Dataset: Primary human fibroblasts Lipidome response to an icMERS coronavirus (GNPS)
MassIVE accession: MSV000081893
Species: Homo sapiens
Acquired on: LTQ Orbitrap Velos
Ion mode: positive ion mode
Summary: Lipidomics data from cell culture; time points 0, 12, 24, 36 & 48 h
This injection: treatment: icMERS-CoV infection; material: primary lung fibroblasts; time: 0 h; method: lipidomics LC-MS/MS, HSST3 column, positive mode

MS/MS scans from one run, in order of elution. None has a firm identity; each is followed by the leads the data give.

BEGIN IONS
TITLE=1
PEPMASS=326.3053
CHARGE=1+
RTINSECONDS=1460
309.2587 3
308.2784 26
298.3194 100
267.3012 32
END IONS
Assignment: Ion formula C20H40NO2+; adduct and structure open. Some main peaks are unassigned, so the spectrum may be mixed.

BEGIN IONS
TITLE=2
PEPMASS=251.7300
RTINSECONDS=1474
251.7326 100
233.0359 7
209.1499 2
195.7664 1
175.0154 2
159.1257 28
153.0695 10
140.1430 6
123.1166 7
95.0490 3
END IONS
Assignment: Unknown.

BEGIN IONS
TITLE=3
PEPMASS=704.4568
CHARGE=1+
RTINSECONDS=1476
301.1637 17 C15H25O6+
241.2154 100 C15H29O2+
241.1429 8 C13H21O4+
187.0959 11 C9H15O4+
184.0727 14 C9H12O4+•
183.1010 8 C10H15O3+
129.0543 7 C6H9O3+
115.0751 23 C6H11O2+
111.0438 14 C6H7O2+
101.0595 38 C5H9O2+
END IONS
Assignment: Ion C36H66NO12+, likely [M+NH4]+ of C36H62O12; structure open. Estimated probability 0.83.
